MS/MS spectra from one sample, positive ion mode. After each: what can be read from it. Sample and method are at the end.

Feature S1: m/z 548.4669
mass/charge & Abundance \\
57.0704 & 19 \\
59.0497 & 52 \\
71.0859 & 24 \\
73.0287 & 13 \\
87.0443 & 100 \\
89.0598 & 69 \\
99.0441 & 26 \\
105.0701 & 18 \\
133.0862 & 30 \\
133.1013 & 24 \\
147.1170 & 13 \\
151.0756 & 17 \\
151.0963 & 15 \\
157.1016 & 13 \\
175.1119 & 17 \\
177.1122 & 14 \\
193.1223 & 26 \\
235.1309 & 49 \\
Best ion formula, uncertain: C34H62NO4+. (p = 0.63). Retention time: 415 s.
Assigned peaks: 57.0704 = C4H9+ | 59.0497 = C3H7O+ | 71.0859 = C5H11+ | 73.0287 = C3H5O2+ | 87.0443 = C4H7O2+ | 99.0441 = C5H7O2+ | 105.0701 = C8H9+ | 133.1013 = C10H13+ | 147.1170 = C11H15+ | 151.0756 = C9H11O2+ | 151.0963 = C6H15O4+ | 157.1016 = C12H13+ | 175.1119 = C12H15O+ | 193.1223 = C12H17O2+

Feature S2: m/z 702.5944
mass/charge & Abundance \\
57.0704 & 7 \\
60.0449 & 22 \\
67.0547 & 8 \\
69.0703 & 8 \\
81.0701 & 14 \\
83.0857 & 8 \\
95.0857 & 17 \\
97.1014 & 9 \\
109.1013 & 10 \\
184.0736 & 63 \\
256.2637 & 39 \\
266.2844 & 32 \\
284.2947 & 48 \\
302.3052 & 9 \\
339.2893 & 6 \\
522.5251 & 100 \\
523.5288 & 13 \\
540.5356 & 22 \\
Small ions: 109.1013 C8H13+, 97.1014 C7H13+, 95.0857 C7H11+, 83.0857 C6H11+, 81.0701 C6H9+, 69.0703 C5H9+, 67.0547 C5H7+, 60.0449 C2H6NO+, 57.0704 C4H9+. No confident formula. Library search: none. Retention time: 416 s.

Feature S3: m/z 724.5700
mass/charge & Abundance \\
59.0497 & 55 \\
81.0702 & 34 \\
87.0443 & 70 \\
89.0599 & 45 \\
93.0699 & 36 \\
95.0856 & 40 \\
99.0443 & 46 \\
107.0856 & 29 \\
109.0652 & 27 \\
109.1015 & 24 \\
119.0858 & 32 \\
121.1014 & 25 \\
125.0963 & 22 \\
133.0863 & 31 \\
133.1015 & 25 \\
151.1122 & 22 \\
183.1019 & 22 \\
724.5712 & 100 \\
Probably HexCer 34:0;O2, C40H79NO8, as [M+Na]+. Another ion of the same compound would help confirm this. (p = 0.81). Retention time: 416 s.
Assigned peaks: 59.0497 = C3H7O+ | 81.0702 = C6H9+ | 87.0443 = C4H7O2+ | 93.0699 = C7H9+ | 95.0856 = C7H11+ | 99.0443 = C5H7O2+ | 107.0856 = C8H11+ | 109.0652 = C7H9O+ | 109.1015 = C8H13+ | 119.0858 = C9H11+ | 125.0963 = C8H13O+ | 133.1015 = C10H13+ | 151.1122 = C10H15O+ | 183.1019 = C10H15O3+ | 724.5712 = C40H79NNaO8+ precursor

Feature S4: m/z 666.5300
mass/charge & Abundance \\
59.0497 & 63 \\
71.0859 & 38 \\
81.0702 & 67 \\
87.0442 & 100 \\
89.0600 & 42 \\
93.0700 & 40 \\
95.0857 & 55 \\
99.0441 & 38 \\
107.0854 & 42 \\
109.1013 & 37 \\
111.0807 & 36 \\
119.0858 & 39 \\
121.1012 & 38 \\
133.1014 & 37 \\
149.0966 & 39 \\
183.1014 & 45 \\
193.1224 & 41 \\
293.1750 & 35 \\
Ion C39H72NO7+, likely [M+NH4]+ of C39H68O7; structure open. A better scan would help confirm this. (p = 0.78). Retention time: 417 s.
Assigned peaks: 59.0497 = C3H7O+ | 71.0859 = C5H11+ | 81.0702 = C6H9+ | 87.0442 = C4H7O2+ | 93.0700 = C7H9+ | 95.0857 = C7H11+ | 99.0441 = C5H7O2+ | 107.0854 = C8H11+ | 109.1013 = C8H13+ | 111.0807 = C7H11O+ | 119.0858 = C9H11+ | 133.1014 = C10H13+ | 149.0966 = C10H13O+ | 183.1014 = C10H15O3+ | 193.1224 = C12H17O2+ | 293.1750 = C17H25O4+
Chance of each structure for C39H68O7 [M+NH4]+: Uvaricin, CCCCCCCCCCC(OC(C)=O)C1CCC(C2CCC(C(O)CCCCCCCCCCCCC3=CC(C)OC3=O)O2)O1, p=21% | CCCCCCCCCCCCC=CCCC(O)C1CCC(C2CCC(CCCCCCC(O)CC3=CC(C)OC3=O)O2)OCO1, p=4% | not listed, p=75%

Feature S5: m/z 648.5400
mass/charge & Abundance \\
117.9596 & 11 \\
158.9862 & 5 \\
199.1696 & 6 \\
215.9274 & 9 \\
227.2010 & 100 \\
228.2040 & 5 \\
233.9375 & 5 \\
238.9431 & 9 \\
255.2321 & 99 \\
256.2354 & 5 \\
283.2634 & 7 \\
Candidate ion formulas, none certain: C36H74NO8+, score 0.20. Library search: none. Retention time: 418 s.

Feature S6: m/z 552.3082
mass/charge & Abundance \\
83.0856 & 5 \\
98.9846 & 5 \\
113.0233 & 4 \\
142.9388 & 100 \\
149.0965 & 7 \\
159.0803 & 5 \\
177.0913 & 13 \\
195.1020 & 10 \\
Small ions: 149.0965 C10H13O+, 83.0856 C6H11+. No confident formula. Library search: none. Retention time: 418 s.

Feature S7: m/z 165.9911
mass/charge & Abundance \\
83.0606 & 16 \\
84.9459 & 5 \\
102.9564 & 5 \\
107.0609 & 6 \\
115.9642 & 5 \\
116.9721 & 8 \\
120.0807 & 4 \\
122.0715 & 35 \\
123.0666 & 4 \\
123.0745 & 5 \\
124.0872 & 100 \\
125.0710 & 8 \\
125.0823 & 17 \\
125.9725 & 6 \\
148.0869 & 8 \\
No confident formula. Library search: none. Retention time: 419 s.

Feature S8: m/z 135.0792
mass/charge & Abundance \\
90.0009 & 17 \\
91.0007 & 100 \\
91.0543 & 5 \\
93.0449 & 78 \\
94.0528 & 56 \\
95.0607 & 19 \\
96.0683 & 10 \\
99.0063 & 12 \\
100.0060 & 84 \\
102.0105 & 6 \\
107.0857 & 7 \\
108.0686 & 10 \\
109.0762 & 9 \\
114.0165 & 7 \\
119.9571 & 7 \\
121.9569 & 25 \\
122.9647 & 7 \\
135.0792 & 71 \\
Precursor loses HCN to 108.0686. Small ions: 107.0857 C8H11+, 95.0607 C5H7N2+, 93.0449 C5H5N2+, 91.0543 C7H7+. No confident formula. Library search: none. Retention time: 420 s.

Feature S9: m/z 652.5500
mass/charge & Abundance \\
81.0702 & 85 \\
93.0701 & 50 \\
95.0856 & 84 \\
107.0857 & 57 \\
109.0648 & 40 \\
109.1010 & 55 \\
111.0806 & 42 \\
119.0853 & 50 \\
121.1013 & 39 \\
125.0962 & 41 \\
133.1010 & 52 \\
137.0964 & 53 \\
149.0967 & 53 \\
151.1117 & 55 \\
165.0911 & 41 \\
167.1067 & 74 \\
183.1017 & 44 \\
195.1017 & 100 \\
Best ion formula, uncertain: C37H75NNaO6+. Another ion of the same compound would help confirm this. (p = 0.88). Retention time: 420 s.
Assigned peaks: 81.0702 = C6H9+ | 93.0701 = C7H9+ | 95.0856 = C7H11+ | 107.0857 = C8H11+ | 109.0648 = C7H9O+ | 109.1010 = C8H13+ | 111.0806 = C7H11O+ | 119.0853 = C9H11+ | 125.0962 = C8H13O+ | 133.1010 = C10H13+ | 137.0964 = C9H13O+ | 149.0967 = C10H13O+ | 151.1117 = C10H15O+ | 165.0911 = C10H13O2+ | 167.1067 = C10H15O2+ | 183.1017 = C10H15O3+ | 195.1017 = C11H15O3+

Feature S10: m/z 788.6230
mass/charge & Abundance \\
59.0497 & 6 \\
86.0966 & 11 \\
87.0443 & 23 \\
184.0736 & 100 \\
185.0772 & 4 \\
Small ions: 87.0443 C4H7O2+, 86.0966 C5H12N+, 59.0497 C3H7O+. No confident formula. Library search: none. Retention time: 421 s.

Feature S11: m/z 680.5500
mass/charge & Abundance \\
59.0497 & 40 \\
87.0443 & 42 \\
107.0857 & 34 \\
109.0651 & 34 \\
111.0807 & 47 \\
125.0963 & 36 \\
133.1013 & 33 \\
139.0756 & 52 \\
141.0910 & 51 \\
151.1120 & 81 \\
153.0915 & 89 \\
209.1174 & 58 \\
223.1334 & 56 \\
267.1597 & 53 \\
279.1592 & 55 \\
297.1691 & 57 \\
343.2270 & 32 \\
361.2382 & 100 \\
Small ions: 151.1120 C10H15O+, 133.1013 C10H13+, 125.0963 C8H13O+, 111.0807 C7H11O+, 109.0651 C7H9O+, 107.0857 C8H11+, 87.0443 C4H7O2+, 59.0497 C3H7O+. Candidate ion formulas, none certain: C37H78NO7S+, score 0.08. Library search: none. Retention time: 422 s.

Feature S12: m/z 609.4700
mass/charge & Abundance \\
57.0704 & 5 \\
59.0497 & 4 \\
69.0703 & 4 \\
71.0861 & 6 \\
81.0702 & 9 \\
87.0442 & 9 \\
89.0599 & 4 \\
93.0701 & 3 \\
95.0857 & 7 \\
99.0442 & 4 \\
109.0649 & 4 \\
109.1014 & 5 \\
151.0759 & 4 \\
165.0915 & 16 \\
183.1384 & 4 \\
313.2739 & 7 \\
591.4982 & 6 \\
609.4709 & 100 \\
Small ions: 109.1014 C8H13+, 109.0649 C7H9O+, 99.0442 C5H7O2+, 95.0857 C7H11+, 93.0701 C7H9+, 89.0599 C4H9O2+, 87.0442 C4H7O2+, 81.0702 C6H9+, 71.0861 C5H11+, 69.0703 C5H9+, 59.0497 C3H7O+, 57.0704 C4H9+. Commonly read as 89.0599 (polyethylene glycol unit), though other structures fit. Candidate ion formulas, none certain: C36H65O7+, score 0.25. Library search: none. Retention time: 423 s.

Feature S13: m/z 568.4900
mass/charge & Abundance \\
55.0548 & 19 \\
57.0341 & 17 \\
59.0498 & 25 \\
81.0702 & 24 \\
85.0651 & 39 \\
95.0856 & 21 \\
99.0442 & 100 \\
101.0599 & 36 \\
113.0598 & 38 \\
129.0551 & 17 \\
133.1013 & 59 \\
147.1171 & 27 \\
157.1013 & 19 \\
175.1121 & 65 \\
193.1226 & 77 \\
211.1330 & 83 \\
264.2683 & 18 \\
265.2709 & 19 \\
Small ions: 157.1013 C12H13+, 147.1171 C11H15+, 133.1013 C10H13+, 129.0551 C6H9O3+, 113.0598 C6H9O2+, 101.0599 C5H9O2+, 99.0442 C5H7O2+, 95.0856 C7H11+, 85.0651 C5H9O+, 81.0702 C6H9+, 59.0498 C3H7O+, 57.0341 C3H5O+, 55.0548 C4H7+. No confident formula. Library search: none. Retention time: 423 s.

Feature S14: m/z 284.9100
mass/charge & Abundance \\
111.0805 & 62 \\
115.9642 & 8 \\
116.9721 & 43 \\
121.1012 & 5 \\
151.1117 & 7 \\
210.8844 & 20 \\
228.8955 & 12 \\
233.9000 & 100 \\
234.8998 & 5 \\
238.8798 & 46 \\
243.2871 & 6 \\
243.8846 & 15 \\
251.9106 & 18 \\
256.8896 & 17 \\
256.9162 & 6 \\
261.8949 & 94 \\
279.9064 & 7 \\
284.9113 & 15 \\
Reads as inorganic or metal-containing ion. (p = 0.80). Retention time: 423 s.

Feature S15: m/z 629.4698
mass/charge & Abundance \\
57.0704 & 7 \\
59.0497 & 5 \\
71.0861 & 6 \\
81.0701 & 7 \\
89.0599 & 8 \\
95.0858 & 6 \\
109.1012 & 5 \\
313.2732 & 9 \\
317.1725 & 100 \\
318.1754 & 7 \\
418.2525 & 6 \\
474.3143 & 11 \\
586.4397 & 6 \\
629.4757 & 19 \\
Small ions: 95.0858 C7H11+, 89.0599 C4H9O2+, 81.0701 C6H9+, 71.0861 C5H11+, 59.0497 C3H7O+, 57.0704 C4H9+. No confident formula. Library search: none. Retention time: 424 s.

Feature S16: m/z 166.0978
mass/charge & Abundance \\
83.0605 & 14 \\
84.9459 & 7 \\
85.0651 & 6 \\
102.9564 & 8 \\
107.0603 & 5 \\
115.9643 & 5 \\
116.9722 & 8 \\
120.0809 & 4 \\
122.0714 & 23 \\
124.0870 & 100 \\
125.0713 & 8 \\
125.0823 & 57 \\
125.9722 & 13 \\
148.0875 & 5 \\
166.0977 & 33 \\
Ion C8H12N3O+, likely [M+H]+ of C8H11N3O; structure open. (p = 0.86). Retention time: 424 s.
Assigned peaks: 83.0605 = C4H7N2+ (loss of C4H5NO) | 85.0651 = C5H9O+ (loss of C3H3N3) | 107.0603 = C6H7N2+ (loss of C2H5NO) | 122.0714 = C6H8N3+ (loss of C2H4O) | 124.0870 = C6H10N3+ (loss of C2H2O) | 125.0713 = C6H9N2O+ (loss of C2H3N) | 148.0875 = C8H10N3+ (loss of H2O) | 166.0977 = C8H12N3O+ precursor
Chance of each structure for C8H11N3O [M+H]+: N-(2,5-dimethylpyrimidin-4-yl)acetamide, CC(=O)Nc1nc(C)ncc1C (in silico), p=9% | CC(=O)Nc1cnc(C)nc1C (in silico), p=4% | CC(=O)Nc1nc(C)cnc1C (in silico), p=4% | not listed, p=83%

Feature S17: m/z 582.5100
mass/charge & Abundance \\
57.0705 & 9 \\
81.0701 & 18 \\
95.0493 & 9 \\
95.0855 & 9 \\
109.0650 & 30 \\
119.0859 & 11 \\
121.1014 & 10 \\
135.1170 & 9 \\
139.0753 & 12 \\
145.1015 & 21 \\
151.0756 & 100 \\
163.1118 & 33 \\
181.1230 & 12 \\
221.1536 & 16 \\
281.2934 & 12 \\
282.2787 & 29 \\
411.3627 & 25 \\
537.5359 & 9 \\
Candidate ion formulas, none certain: C35H68NO5+, score 0.77. Top candidate: [M+NH4]+ of C35H64O5. Assuming C35H68NO5+: assigned ions: 282.2787 C18H36NO+, 221.1536 C14H21O2+, 181.1230 C11H17O2+, 163.1118 C11H15O+, 151.0756 C9H11O2+, 145.1015 C11H13+, 139.0753 C8H11O2+, 135.1170 C10H15+, 119.0859 C9H11+, 109.0650 C7H9O+, 95.0855 C7H11+, 95.0493 C6H7O+, 81.0701 C6H9+, 57.0705 C4H9+. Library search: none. Retention time: 426 s.

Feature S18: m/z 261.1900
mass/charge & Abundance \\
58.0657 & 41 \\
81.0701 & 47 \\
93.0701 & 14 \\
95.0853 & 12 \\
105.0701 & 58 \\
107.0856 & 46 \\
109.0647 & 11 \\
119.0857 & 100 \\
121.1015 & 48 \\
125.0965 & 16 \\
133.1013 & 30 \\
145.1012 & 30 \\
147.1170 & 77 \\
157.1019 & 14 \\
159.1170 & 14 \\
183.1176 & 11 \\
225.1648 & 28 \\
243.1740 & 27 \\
Small ions: 58.0657 C3H8N+. No confident formula. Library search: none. Retention time: 426 s.

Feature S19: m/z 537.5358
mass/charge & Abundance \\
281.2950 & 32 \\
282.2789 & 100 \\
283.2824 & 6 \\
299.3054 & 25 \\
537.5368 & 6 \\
[M+H]+ of C34H68N2O2; a weak lead is N-[2-(hexadecanoylamino)ethyl]hexadecanamide, CCCCCCCCCCCCCCCC(=O)NCCNC(=O)CCCCCCCCCCCCCCC or something close to it. Likely class: Fatty Acyls. (p = 0.68). Retention time: 427 s.
Assigned peaks: 281.2950 = C18H37N2+ | 282.2789 = C18H36NO+ | 299.3054 = C18H39N2O+ | 537.5368 = C34H69N2O2+ precursor
Chance of each structure for C34H68N2O2 [M+H]+: N-[2-(hexadecanoylamino)ethyl]hexadecanamide, CCCCCCCCCCCCCCCC(=O)NCCNC(=O)CCCCCCCCCCCCCCC, p=68% | not listed, p=32%

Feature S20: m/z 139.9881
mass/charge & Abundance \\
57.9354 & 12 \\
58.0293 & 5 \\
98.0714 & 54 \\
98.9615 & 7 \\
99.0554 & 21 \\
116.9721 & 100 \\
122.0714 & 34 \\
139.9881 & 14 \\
Reads as inorganic or metal-containing ion. A better scan would help confirm this. (p = 0.78). Retention time: 427 s.

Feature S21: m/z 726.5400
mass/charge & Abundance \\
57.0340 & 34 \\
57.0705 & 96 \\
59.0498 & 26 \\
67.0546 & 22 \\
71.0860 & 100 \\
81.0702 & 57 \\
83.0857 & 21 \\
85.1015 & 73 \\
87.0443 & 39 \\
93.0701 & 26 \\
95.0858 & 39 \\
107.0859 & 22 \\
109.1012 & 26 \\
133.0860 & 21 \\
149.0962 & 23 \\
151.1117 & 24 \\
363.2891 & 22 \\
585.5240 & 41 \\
Probably PE O-36:4, C41H76NO7P, as [M+H]+. A better scan would help confirm this. (p = 0.80). Retention time: 427 s.
Assigned peaks: 57.0340 = C3H5O+ | 57.0705 = C4H9+ | 59.0498 = C3H7O+ | 67.0546 = C5H7+ | 71.0860 = C5H11+ | 81.0702 = C6H9+ | 83.0857 = C6H11+ | 85.1015 = C6H13+ | 87.0443 = C4H7O2+ | 93.0701 = C7H9+ | 95.0858 = C7H11+ | 107.0859 = C8H11+ | 109.1012 = C8H13+ | 149.0962 = C10H13O+ | 151.1117 = C10H15O+ | 363.2891 = C23H39O3+ | 585.5240 = C39H69O3+ (loss of C2H8NO4P)

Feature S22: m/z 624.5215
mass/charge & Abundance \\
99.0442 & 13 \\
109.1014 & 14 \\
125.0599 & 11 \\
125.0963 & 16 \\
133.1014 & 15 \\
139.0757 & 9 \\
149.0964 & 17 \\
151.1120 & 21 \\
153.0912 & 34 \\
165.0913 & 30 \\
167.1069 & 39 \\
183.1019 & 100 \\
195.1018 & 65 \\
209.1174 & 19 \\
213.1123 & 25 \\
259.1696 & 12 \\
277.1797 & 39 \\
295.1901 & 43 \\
Best ion formula, uncertain: C37H70NO6+. (p = 0.52). Retention time: 427 s.
Assigned peaks: 99.0442 = C5H7O2+ | 109.1014 = C8H13+ | 125.0599 = C7H9O2+ | 125.0963 = C8H13O+ | 133.1014 = C10H13+ | 139.0757 = C8H11O2+ | 149.0964 = C10H13O+ | 151.1120 = C10H15O+ | 153.0912 = C9H13O2+ | 165.0913 = C10H13O2+ | 167.1069 = C10H15O2+ | 183.1019 = C10H15O3+ | 195.1018 = C11H15O3+ | 209.1174 = C12H17O3+ | 213.1123 = C11H17O4+ | 259.1696 = C17H23O2+ | 277.1797 = C17H25O3+ | 295.1901 = C17H27O4+

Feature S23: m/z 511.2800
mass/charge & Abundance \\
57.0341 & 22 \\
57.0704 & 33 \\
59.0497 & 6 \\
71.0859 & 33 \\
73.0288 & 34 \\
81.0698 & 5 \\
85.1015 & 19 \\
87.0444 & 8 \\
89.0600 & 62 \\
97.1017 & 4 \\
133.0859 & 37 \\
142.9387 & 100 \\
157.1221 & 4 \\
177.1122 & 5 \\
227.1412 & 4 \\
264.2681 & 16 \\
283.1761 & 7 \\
Small ions: 89.0600 C4H9O2+, 87.0444 C4H7O2+, 85.1015 C6H13+, 81.0698 C6H9+, 73.0288 C3H5O2+, 71.0859 C5H11+, 59.0497 C3H7O+, 57.0704 C4H9+, 57.0341 C3H5O+. Commonly read as 89.0600 (polyethylene glycol unit), though other structures fit. No confident formula. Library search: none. Retention time: 428 s.

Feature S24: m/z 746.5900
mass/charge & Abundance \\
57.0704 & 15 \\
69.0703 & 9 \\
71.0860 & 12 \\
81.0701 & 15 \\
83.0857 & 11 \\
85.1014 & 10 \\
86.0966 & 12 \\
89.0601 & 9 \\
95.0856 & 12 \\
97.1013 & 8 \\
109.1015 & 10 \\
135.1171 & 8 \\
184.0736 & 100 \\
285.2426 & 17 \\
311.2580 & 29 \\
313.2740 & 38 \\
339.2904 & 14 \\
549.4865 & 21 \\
Small ions: 135.1171 C10H15+, 109.1015 C8H13+, 97.1013 C7H13+, 95.0856 C7H11+, 89.0601 C4H9O2+, 86.0966 C5H12N+, 85.1014 C6H13+, 83.0857 C6H11+, 81.0701 C6H9+, 71.0860 C5H11+, 69.0703 C5H9+, 57.0704 C4H9+. No confident formula. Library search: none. Retention time: 429 s.

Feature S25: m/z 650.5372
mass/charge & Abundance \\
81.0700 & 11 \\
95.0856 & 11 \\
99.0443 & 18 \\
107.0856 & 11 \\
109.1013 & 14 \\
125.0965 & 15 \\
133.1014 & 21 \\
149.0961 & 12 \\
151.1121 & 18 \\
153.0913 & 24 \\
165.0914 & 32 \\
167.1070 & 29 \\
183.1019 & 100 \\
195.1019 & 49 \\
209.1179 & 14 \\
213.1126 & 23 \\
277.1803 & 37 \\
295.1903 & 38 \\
Candidate ion formulas, none certain: C39H72NO6+, score 0.54. Top candidate: [M+NH4]+ of C39H68O6. Assuming C39H72NO6+: peaks explained: 295.1903 C17H27O4+, 277.1803 C17H25O3+, 213.1126 C11H17O4+, 209.1179 C12H17O3+, 195.1019 C11H15O3+, 183.1019 C10H15O3+, 167.1070 C10H15O2+, 165.0914 C10H13O2+, 153.0913 C9H13O2+, 151.1121 C10H15O+, 149.0961 C10H13O+, 133.1014 C10H13+, 125.0965 C8H13O+, 109.1013 C8H13+, 107.0856 C8H11+, 99.0443 C5H7O2+, 95.0856 C7H11+, 81.0700 C6H9+. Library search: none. Retention time: 429 s.

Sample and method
Sample origin: Homo sapiens
Mass spectrometer: Q Exactive
Sample metadata: method: C18 positive ESI, Q Exactive; material: vagina; clinical group: healthy; extract: ethanol-water (9:1)
Dataset: Amerindians UrbanizationGradient
Keywords: feces, urine, skin, urban
Repository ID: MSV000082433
